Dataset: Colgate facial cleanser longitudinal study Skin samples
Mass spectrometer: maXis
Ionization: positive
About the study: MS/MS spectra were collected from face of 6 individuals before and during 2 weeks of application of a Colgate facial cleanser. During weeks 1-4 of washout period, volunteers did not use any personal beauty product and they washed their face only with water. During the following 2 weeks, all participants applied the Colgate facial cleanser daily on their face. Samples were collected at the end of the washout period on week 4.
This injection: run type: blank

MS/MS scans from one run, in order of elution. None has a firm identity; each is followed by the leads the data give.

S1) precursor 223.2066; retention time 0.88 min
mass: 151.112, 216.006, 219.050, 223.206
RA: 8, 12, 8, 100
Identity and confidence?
Tentative composition C15H27O+. This scan alone may not settle the call.

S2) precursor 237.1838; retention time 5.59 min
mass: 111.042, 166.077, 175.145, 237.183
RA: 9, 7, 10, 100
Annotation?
Tentative composition C15H25O2+. This scan alone may not settle the call.

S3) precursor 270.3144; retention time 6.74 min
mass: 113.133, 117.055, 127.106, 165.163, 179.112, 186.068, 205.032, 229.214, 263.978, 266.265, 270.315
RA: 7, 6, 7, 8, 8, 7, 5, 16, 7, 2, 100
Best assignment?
Tentative composition C18H40N+.

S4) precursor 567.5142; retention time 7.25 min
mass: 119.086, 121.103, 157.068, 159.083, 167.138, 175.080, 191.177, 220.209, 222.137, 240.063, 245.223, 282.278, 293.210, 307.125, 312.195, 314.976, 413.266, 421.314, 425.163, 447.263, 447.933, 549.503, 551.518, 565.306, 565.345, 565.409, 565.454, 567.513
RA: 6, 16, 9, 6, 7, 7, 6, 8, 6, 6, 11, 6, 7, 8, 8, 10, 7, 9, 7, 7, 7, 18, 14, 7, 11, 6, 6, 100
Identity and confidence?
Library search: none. Formula: undetermined. Losses from the precursor: H2O to 549.503. By mass alone: 119.086 C9H11+.

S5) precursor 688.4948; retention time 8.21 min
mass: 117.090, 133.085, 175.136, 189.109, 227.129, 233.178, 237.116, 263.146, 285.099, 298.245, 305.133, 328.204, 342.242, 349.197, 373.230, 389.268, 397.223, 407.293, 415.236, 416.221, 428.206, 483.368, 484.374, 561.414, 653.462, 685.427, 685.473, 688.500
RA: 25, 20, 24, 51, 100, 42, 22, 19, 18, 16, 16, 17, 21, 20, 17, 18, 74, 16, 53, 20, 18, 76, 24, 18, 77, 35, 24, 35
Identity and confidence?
Tentative composition C37H70NO10+. This scan alone may not settle the call.
Peak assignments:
- 117.090 C6H13O2+
- 227.129 C12H19O4+
- 263.146 C12H23O6+
- 328.204 C24H26N+
- 342.242 C22H32NO2+
- 349.197 C27H25+
- 483.368 C28H51O6+
- 561.414 C34H57O6+
- 653.462 C37H65O9+ loss of H2O + NH3
- 688.500 C37H70NO10+ (precursor)

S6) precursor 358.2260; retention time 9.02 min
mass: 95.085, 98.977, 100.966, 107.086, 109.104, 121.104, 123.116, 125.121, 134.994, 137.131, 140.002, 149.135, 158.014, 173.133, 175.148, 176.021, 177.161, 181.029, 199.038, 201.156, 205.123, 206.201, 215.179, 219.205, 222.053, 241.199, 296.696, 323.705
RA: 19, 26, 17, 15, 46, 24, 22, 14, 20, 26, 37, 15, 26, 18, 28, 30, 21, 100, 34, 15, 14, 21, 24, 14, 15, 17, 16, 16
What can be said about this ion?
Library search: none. Formula: undetermined. By mass alone: 173.133 C13H17+, 107.086 C8H11+.

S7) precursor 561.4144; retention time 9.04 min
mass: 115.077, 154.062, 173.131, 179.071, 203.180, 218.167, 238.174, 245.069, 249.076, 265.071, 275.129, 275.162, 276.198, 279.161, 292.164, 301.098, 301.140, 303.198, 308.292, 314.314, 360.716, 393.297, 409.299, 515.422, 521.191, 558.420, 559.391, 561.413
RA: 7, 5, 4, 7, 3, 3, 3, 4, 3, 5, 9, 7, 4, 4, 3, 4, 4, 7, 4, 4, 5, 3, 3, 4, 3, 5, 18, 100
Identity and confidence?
Tentative composition C34H57O6+. This scan alone may not settle the call.

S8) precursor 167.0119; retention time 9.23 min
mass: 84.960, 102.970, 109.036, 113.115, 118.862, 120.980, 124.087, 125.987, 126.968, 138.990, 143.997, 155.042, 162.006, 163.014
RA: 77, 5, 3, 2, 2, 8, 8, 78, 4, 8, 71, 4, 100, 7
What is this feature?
Reads as inorganic or metal-containing ion.
